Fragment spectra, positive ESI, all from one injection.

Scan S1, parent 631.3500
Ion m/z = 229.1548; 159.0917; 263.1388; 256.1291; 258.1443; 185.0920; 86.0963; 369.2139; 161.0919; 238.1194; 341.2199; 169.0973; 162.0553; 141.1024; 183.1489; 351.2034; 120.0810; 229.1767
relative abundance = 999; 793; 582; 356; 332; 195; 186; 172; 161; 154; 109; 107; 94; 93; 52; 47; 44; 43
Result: Fragments with one fitting formula: 161.0919 C6H13N2O3+, 159.0917 C10H11N2+, 86.0963 C5H12N+. No formula scored well. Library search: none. Elutes at 170 s.

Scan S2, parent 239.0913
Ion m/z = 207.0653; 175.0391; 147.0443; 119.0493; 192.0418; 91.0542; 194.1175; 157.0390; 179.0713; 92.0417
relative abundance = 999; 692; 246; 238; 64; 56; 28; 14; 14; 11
ann = C11H11O4+; C10H7O3+; C9H7O2+ coumaroyl acylium; C8H7O+; -; C7H7+ benzyl/tropylium; -; -; -; -
Result: Likely Methyl sinapate, COC(=O)C=Cc1cc(OC)c(O)c(OC)c1 (C12H14O5, [M+H]+). Likely class: Cinnamic acids and derivatives. Elutes at 204 s.
Structure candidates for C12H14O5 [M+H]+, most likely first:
  Methyl sinapate, COC(=O)C=Cc1cc(OC)c(O)c(OC)c1, p=0.76
  methyl 5-hydroxy-4-methoxy-2-(1-methoxyethenyl)benzoate, C=C(OC)c1cc(OC)c(O)cc1C(=O)OC, p=0.07
  something else, p=0.17

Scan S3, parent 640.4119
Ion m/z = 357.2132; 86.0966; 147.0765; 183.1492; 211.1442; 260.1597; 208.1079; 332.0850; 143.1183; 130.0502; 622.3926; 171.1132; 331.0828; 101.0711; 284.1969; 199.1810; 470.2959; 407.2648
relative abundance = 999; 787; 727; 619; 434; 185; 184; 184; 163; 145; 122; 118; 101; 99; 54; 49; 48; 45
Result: Fragments with one fitting formula: 143.1183 C7H15N2O+, 130.0502 C5H8NO3+, 101.0711 C4H9N2O+, 86.0966 C5H12N+. No formula scored well. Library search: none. Elutes at 164 s.

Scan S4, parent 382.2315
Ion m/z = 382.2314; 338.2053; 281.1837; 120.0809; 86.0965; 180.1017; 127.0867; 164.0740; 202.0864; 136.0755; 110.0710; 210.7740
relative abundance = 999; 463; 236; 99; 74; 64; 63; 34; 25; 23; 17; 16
ann = C17H33N3NaO5+ (precursor); -; C13H26N2NaO3+; C8H10N+; C5H12N+; C10H14NO2+; C6H11N2O+; -; C12H12NO2+; C8H10NO+; -; -
Result: Ion C17H33N3NaO5+, likely [M+Na]+ of C17H33N3O5; structure open. Likely class: Polypeptides. Elutes at 165 s.

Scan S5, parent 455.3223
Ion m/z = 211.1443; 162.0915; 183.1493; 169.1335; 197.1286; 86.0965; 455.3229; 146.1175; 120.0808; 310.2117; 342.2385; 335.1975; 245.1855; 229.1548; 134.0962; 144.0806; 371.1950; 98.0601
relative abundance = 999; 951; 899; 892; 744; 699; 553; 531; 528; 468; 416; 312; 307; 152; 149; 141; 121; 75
ann = C11H19N2O2+; C10H12NO+; C10H19N2O+; C9H17N2O+; C10H17N2O2+; C5H12N+; C23H43N4O5+ (precursor); C7H16NO2+; C8H10N+; C16H28N3O3+; C17H32N3O4+; -; C12H25N2O3+; C11H21N2O3+; C9H12N+; C10H10N+; -; C5H8NO+
Result: Ion C23H43N4O5+, likely [M+H]+ of C23H42N4O5; structure open. Elutes at 186 s.

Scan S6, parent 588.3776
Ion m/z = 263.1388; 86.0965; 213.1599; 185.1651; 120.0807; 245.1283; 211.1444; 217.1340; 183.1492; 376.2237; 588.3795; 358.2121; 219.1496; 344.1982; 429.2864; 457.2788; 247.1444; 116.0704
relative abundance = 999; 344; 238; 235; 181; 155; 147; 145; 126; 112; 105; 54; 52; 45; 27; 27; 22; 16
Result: Fragments with one fitting formula: 120.0807 C8H10N+, 86.0965 C5H12N+. No formula scored well. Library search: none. Elutes at 198 s.

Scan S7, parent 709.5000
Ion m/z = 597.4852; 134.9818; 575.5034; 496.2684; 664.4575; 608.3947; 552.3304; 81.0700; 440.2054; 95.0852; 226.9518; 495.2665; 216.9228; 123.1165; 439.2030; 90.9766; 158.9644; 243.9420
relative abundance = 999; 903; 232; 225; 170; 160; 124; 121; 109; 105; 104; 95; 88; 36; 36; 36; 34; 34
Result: Fragments with one fitting formula: 95.0852 C7H11+, 81.0700 C6H9+. No formula scored well. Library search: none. Elutes at 462 s.

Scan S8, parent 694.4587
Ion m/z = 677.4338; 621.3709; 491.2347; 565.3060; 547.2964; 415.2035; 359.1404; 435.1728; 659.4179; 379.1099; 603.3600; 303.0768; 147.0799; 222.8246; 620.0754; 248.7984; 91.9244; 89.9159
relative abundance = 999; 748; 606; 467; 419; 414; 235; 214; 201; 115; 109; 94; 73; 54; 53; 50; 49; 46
ann = C42H62O5P+; C38H54O5P+; -; C34H46O5P+; -; C24H32O4P+; C20H24O4P+; -; C42H60O4P+; -; -; C16H16O4P+; C10H11O+; -; -; -; -; -
Result: Ion formula probably C42H65NO5P+. Elutes at 389 s.

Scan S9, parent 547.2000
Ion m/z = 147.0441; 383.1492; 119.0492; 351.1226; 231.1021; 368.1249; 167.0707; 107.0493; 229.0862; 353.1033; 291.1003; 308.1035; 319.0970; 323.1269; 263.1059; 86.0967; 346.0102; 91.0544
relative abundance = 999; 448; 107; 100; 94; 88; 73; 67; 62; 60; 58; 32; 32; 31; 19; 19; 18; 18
ann = C9H7O2+; C22H23O6+; C8H7O+; C21H19O5+; C14H15O3+; -; C9H11O3+; C7H7O+; C14H13O3+; C20H17O6+; C19H15O3+; -; -; -; -; -; -; -
Result: Ion C31H31O9+, likely [M+H]+ of C31H30O9; structure open. Elutes at 244 s.

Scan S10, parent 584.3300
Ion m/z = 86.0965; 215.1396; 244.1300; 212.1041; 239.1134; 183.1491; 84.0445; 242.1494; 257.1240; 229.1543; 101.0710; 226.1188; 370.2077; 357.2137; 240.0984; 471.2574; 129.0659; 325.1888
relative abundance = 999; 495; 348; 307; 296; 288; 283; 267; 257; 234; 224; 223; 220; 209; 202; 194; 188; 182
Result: Fragments with one fitting formula: 101.0710 C4H9N2O+, 86.0965 C5H12N+, 84.0445 C4H6NO+. No formula scored well. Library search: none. Elutes at 128 s.

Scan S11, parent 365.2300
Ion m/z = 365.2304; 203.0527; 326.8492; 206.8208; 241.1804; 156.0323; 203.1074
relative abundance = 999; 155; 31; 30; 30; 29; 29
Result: Ion formula probably C19H34NaO5+. This ion alone may not settle the call. Elutes at 245 s.

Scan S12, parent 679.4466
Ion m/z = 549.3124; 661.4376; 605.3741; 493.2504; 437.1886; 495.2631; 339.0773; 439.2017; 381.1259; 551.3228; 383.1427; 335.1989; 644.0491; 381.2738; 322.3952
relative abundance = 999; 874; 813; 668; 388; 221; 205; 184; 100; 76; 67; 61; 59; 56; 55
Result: Precursor loses H2O to 661.4376. Ranked ion formulas (unconfirmed): C44H59N2O4+, score 0.28. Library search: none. Elutes at 385 s.

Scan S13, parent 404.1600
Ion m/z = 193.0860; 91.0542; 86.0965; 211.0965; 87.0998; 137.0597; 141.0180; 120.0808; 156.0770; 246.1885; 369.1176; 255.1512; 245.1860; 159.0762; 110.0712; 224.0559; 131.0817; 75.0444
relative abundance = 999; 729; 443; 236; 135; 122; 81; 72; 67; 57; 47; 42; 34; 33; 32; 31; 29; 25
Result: Fragments with one fitting formula: 120.0808 C8H10N+, 91.0542 C7H7+, 86.0965 C5H12N+. Ranked ion formulas (unconfirmed): C23H22N3O4+, score 0.32. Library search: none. Elutes at 134 s.

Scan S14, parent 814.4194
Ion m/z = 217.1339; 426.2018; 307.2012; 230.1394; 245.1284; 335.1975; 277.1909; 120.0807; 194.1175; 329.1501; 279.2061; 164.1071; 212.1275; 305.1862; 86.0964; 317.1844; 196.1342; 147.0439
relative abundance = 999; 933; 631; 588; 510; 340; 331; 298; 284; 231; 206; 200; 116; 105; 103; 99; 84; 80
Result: Fragments with one fitting formula: 120.0807 C8H10N+, 86.0964 C5H12N+. No formula scored well. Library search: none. Elutes at 180 s.

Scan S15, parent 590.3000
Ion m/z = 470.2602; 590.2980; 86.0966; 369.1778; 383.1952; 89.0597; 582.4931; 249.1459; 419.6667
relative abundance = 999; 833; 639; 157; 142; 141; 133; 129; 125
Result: Fragments with one fitting formula: 89.0597 C4H9O2+, 86.0966 C5H12N+. No formula scored well. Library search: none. Elutes at 212 s.

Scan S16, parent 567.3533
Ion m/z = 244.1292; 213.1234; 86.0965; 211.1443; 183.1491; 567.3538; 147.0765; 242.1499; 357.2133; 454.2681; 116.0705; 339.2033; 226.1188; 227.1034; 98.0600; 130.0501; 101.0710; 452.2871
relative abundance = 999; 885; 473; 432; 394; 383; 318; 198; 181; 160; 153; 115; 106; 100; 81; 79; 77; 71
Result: Fragments with one fitting formula: 130.0501 C5H8NO3+, 116.0705 C5H10NO2+, 101.0710 C4H9N2O+, 86.0965 C5H12N+. No formula scored well. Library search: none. Elutes at 134 s.

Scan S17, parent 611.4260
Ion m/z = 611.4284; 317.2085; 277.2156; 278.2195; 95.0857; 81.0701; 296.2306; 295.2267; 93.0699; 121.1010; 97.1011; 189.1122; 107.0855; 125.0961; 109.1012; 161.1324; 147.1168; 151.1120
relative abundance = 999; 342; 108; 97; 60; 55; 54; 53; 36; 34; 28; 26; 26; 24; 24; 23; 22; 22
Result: Fragments with one fitting formula: 161.1324 C12H17+, 147.1168 C11H15+, 121.1010 C9H13+, 109.1012 C8H13+, 107.0855 C8H11+, 97.1011 C7H13+, 95.0857 C7H11+, 93.0699 C7H9+, 81.0701 C6H9+. Ranked ion formulas (unconfirmed): C33H59N2O8+, score 0.17. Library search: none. Elutes at 352 s.

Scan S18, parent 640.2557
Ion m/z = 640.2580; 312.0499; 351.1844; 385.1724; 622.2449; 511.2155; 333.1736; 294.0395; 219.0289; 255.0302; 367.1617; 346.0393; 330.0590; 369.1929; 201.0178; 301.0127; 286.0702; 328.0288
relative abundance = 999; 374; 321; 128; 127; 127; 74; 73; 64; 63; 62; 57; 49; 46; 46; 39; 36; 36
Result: Precursor loses H2O to 622.2449, C5H7NO3 to 511.2155. Ranked ion formulas (unconfirmed): C25H42N3O16+, score 0.50. If right, neutral C25H41N3O16, [M+H]+. Under C25H42N3O16+: fragment formulas: 622.2449 C25H40N3O15+, 511.2155 C20H35N2O13+, 385.1724 C15H29O11+, 367.1617 C15H27O10+, 328.0288 C12H10NO10+, 312.0499 C16H10NO6+, 286.0702 C15H12NO5+, 219.0289 C11H7O5+. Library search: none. Elutes at 244 s.

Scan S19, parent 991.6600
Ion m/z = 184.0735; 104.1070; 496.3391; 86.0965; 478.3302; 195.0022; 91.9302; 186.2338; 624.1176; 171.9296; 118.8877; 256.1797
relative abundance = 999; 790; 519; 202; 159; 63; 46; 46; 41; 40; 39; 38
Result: Fragments with one fitting formula: 104.1070 C5H14NO+, 86.0965 C5H12N+. No formula scored well. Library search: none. Elutes at 310 s.

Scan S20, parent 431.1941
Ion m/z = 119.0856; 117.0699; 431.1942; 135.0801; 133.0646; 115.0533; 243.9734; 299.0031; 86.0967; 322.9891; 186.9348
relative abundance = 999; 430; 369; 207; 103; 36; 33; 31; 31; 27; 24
ann = C9H11+; C9H9+; C24H28N2NaO4+ (precursor); C9H11O+; C9H9O+; -; -; -; -; -; -
Result: Ion C24H28N2NaO4+, likely [M+Na]+ of C24H28N2O4; structure open. Likely class: Cinnamic acids and derivatives. This ion alone may not settle the call. Elutes at 233 s.

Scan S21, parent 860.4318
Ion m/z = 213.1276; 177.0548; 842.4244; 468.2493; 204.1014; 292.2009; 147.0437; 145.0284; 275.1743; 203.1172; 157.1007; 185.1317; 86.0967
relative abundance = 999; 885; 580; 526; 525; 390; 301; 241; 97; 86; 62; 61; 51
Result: Precursor loses H2O to 842.4244. Fragments with one fitting formula: 157.1007 C12H13+, 86.0967 C5H12N+. No formula scored well. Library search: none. Elutes at 204 s.

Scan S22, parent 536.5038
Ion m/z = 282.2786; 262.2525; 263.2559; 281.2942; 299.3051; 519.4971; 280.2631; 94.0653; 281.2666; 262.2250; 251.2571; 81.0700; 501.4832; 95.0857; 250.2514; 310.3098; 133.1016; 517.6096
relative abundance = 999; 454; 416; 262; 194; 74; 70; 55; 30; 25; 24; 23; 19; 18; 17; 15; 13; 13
ann = C18H36NO+; C18H32N+; -; -; -; -; C18H34NO+; C6H8N+; -; -; -; -; -; -; -; -; -; -
Result: Ion formula probably C34H66NO3+. The call may need more than this one scan. Elutes at 426 s.

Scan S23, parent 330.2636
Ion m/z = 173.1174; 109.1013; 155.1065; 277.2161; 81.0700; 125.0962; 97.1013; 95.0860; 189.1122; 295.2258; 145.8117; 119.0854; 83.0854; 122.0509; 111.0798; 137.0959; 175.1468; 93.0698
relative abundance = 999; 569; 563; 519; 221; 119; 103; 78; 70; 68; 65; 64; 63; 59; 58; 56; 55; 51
ann = C9H17O3+; C8H13+; C9H15O2+; C18H29O2+; C6H9+; C8H13O+; C7H13+; C7H11+; C9H17O4+; C18H31O3+; -; C9H11+; C6H11+; -; C7H11O+; C9H13O+; -; C7H9+
Result: Ion C18H36NO4+, likely [M+NH4]+ of C18H32O4; structure open. Elutes at 228 s.

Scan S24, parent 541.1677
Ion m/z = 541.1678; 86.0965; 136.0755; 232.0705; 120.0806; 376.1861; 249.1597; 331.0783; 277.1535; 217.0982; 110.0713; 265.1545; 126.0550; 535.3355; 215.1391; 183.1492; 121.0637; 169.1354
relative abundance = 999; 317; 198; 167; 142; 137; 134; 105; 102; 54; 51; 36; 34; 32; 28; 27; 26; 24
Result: Fragments with one fitting formula: 120.0806 C8H10N+, 86.0965 C5H12N+. Ranked ion formulas (unconfirmed): C23H29N2O13+, score 0.18; C15H35N4O13P2+, score 0.10. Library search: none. Elutes at 171 s.

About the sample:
Organism or sample type: Zea mays
Acquired on: Q-Exactive
Preparation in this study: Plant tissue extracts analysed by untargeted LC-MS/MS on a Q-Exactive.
Material: seed
Treatment: uninoculated control
Time: time point T2
Dataset: Corn Time Laps II
